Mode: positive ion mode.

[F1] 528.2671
70.0659 74 C4H8N+
81.0344 15 C5H5O+
84.0813 12 C5H10N+
86.0970 13 C5H12N+
110.0716 70 C5H8N3+
111.0444 17 C6H7O2+
116.0712 17 C5H10NO2+
141.1019 16 C7H13N2O+
166.0615 13 C7H8N3O2+
169.0970 17 C8H13N2O2+
169.1334 32 C9H17N2O+
190.1338 14 C11H16N3+
194.1174 15 C11H16NO2+
221.1396 17
230.1387 58 C11H20NO4+
234.1238 100 C12H16N3O2+
235.1197 17 C11H15N4O2+
251.1504 29
284.1607 14 C13H22N3O4+
301.1656 18
329.1599 15 C16H25O7+ (loss of C7H13N5O2)
331.1763 13
349.1879 25 C17H25N4O4+ (loss of C6H13NO5)
359.1709 26 C17H27O8+ (loss of C6H11N5O)
366.2133 14
444.2245 22
474.2341 38 C20H34N4O9+•
492.2447 20
Assignment: C23H38N5O9+; most likely C23H37N5O9 as [M+H]+. No structure assigned. A better scan would help confirm this. (p = 0.74). It comes off at 241 s.
Candidates for C23H37N5O9 [M+H]+, with the chance of each: 0.12 CC(C)CC(NCC(=O)C(O)C(O)C(O)CO)C(=O)NC(Cc1cnc[nH]1)C(=O)N1CCCC1C(=O)O (in silico); 0.88 none of these

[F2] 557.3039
70.0658 32 C4H8N+
84.0449 12 C4H6NO+
84.0813 5 C5H10N+
86.0970 26 C5H12N+
102.0554 5 C4H8NO2+
110.0715 8 C5H8N3+
112.0871 6 C5H10N3+
113.0711 9 C5H9N2O+
126.0550 5 C6H8NO2+
127.0867 7 C6H11N2O+
129.1019 4 C6H13N2O+
130.0496 5 C5H8NO3+
147.0760 6 C5H11N2O3+
151.0871 6 C8H11N2O+
174.0388 30 C4H6N4O4+•
180.0764 6 C8H10N3O2+
180.9085 4
195.1477 4 C9H17N5+•
229.1558 5 C11H21N2O3+
241.0826 5 C10H13N2O5+
244.1665 5 C11H22N3O3+
253.1655 16
258.1076 4 C8H14N6O4+•
290.0847 16 C7H12N7O6+
311.1604 5 C15H23N2O5+
429.2454 6 C18H33N6O6+ (loss of C5H8N2O2)
460.4925 4
557.3057 100 C23H41N8O8+ (precursor)
Assignment: Ion formula probably C23H41N8O8+. (p = 0.58). It comes off at 247 s.

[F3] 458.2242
70.0658 100 C4H8N+
72.0814 18 C4H10N+
74.0607 37 C3H8NO+
84.0450 23 C4H6NO+
84.0814 45 C5H10N+
86.0606 20 C4H8NO+
86.0970 29 C5H12N+
113.0713 13 C5H9N2O+
116.0709 45 C5H10NO2+
125.0713 10 C6H9N2O+
129.1025 45 C6H13N2O+
131.0817 72 C5H11N2O2+
187.1078 25 C8H15N2O3+
195.0773 15 C9H11N2O3+
198.0878 17 C8H12N3O3+
199.1077 10 C9H15N2O3+
214.1183 20 C9H16N3O3+
217.1184 24 C9H17N2O4+
242.1131 43 C10H16N3O4+
244.1288 16 C10H18N3O4+
244.1658 10 C11H22N3O3+
245.1687 11
282.1070 12
297.1559 14
299.1350 10 C12H19N4O5+ (loss of C7H13NO3)
343.1619 29 C14H23N4O6+ (loss of C5H9NO2)
379.1599 15
423.1843 11
Assignment: Ion formula probably C19H32N5O8+. (p = 0.58). It comes off at 241 s.

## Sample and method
Organism listed for the study: Streptomyces
Acquired on: Q Exactive
Study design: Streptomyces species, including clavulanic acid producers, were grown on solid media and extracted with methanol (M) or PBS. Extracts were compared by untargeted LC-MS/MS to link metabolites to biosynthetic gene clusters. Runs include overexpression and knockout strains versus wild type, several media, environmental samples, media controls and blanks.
Medium: SY
Genotype: wild type
Extract: methanol
Title: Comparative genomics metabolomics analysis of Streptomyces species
